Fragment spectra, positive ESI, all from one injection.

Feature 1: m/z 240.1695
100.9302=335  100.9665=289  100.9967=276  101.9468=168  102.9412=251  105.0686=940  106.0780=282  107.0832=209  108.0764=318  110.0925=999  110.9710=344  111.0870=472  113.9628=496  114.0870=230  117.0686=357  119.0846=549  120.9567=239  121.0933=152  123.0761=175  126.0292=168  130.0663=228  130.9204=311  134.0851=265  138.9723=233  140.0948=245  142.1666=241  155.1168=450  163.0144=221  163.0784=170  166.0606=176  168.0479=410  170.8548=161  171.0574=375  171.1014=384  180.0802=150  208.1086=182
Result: Not annotated. Retention time: 1613 s.

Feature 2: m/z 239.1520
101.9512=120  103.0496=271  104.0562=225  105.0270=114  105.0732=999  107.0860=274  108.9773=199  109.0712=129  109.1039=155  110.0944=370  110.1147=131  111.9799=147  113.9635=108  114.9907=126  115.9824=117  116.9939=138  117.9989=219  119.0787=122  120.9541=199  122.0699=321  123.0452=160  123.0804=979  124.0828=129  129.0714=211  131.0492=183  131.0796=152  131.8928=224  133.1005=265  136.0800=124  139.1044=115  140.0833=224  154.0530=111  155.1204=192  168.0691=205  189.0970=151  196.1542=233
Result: By mass alone: 107.0860 C8H11+. Retention time: 1615 s.

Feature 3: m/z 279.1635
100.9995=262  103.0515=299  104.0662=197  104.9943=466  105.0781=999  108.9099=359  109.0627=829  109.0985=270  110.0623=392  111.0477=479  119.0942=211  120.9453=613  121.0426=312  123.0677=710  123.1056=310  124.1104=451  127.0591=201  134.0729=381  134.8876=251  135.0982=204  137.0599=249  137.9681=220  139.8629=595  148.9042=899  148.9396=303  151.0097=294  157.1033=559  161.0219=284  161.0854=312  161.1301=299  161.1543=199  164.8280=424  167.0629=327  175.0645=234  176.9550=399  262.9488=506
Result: By mass alone: 161.1543 C9H21O2+. Retention time: 1622 s.

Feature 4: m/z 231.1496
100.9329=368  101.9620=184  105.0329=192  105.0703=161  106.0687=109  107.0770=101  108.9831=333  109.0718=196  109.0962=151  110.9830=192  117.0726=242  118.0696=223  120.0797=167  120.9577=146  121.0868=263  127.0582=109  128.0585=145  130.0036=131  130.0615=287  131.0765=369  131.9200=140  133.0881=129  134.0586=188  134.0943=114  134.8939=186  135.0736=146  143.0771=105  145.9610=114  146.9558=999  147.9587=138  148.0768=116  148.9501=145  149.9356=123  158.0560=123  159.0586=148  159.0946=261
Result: By mass alone: 105.0703 C8H9+. Retention time: 1623 s.

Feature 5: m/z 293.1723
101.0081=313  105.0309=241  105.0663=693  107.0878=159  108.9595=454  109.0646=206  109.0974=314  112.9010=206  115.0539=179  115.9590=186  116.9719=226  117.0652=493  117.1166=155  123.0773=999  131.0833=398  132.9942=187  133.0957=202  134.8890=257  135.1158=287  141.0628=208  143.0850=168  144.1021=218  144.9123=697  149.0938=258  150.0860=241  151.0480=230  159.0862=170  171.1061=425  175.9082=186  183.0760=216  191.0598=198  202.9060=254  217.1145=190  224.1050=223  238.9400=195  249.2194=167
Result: By mass alone: 144.1021 C7H14NO2+, 109.0646 C7H9O+, 105.0663 C3H9N2O2+. Retention time: 1625 s.

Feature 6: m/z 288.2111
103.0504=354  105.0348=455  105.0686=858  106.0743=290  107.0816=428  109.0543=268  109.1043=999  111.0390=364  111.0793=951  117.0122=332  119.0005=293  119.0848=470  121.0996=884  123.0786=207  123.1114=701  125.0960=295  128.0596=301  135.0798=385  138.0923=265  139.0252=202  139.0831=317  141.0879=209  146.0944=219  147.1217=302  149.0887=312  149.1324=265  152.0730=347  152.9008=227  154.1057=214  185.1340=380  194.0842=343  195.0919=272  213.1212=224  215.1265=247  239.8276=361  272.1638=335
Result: By mass alone: 125.0960 C8H13O+. Retention time: 1629 s.

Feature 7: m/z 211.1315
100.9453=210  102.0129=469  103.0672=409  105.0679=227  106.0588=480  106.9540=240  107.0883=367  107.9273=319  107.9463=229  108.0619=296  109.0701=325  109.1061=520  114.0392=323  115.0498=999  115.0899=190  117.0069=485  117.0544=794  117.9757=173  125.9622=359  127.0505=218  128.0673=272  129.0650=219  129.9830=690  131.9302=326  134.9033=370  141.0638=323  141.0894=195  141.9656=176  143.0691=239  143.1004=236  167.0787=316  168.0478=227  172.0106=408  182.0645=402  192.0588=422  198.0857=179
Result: Losses from the precursor: C5H8 to 143.0691. By mass alone: 117.0544 C5H9O3+. Retention time: 1630 s.

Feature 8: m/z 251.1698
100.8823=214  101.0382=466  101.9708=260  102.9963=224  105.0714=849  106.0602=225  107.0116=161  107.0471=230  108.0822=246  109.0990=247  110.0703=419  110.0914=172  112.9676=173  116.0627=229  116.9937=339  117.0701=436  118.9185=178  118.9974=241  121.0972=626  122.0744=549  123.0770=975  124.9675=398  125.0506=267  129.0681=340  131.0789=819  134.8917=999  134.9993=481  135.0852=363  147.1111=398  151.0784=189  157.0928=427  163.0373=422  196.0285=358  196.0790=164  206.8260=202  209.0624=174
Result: By mass alone: 121.0972 C4H13N2O2+. Retention time: 1632 s.

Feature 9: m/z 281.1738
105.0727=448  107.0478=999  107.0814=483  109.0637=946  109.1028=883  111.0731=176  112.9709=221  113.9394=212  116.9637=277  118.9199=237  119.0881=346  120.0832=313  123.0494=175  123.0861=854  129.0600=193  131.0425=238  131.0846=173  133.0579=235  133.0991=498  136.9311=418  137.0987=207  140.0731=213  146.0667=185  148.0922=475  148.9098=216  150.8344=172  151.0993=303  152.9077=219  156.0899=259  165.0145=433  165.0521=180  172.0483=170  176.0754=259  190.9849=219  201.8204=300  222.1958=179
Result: Tentative composition C16H25O4+. A better scan would help confirm this. Some main peaks are unassigned, so the spectrum may be mixed. Retention time: 1634 s.

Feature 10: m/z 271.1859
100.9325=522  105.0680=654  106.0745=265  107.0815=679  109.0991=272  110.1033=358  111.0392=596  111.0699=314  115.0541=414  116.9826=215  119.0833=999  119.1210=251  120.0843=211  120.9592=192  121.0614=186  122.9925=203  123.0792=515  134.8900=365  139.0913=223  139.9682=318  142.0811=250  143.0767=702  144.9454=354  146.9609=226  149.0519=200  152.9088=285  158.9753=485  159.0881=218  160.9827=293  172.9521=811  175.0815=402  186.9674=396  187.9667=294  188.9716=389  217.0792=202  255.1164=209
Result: By mass alone: 107.0815 C3H11N2O2+. Retention time: 1635 s.

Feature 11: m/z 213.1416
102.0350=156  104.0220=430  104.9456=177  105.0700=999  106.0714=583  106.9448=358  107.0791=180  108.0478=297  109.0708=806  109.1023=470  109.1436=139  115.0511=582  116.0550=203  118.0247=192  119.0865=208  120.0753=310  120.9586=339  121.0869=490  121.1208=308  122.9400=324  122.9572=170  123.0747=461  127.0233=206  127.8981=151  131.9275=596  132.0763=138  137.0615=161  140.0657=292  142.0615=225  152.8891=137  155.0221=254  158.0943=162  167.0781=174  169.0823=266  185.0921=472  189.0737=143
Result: No annotation. Retention time: 1637 s.

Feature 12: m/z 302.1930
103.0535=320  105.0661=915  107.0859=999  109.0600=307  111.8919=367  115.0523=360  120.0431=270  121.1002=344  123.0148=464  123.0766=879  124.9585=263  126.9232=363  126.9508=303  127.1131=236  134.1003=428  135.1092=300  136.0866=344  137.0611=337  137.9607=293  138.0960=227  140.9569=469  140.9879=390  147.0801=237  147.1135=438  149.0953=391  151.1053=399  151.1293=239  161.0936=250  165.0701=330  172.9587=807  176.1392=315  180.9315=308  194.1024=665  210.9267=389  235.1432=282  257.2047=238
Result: By mass alone: 136.0866 C7H10N3+, 107.0859 C8H11+. Retention time: 1638 s.

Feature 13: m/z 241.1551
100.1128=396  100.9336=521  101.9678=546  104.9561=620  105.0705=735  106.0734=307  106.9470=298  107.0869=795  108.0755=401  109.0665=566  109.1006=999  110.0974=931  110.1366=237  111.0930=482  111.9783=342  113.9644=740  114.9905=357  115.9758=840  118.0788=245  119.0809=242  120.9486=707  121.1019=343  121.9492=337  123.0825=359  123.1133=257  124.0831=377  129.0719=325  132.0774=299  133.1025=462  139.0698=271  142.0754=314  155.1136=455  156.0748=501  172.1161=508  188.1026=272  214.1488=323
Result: Tentative composition C12H21N2O3+. A better scan would help confirm this. Some main peaks are unassigned, so the spectrum may be mixed. Retention time: 1642 s.

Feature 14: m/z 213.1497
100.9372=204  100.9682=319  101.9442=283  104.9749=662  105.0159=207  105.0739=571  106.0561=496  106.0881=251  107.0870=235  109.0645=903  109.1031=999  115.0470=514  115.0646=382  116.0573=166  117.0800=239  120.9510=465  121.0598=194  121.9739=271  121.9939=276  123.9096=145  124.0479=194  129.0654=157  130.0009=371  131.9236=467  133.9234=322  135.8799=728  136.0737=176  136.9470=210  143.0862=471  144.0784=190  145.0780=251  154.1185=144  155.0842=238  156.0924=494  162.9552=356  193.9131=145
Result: By mass alone: 109.0645 C7H9O+. Retention time: 1643 s.

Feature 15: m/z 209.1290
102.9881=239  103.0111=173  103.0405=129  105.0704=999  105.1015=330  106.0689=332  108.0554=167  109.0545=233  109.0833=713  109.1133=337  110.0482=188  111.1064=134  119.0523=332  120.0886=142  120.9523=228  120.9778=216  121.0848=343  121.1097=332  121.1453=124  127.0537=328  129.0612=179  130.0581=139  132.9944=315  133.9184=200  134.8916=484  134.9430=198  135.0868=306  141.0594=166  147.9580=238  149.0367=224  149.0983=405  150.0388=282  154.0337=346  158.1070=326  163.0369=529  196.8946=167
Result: Tentative composition C11H17N2O2+. A better scan would help confirm this. Some main peaks are unassigned, so the spectrum may be mixed. Retention time: 1644 s.

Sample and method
Listed for the study as a whole: rat, mouse
Acquired on: 6530 QTOF/MS
Preparation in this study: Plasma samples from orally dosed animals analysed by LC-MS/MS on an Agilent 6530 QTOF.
Material: plasma
Time: 2 h
Project: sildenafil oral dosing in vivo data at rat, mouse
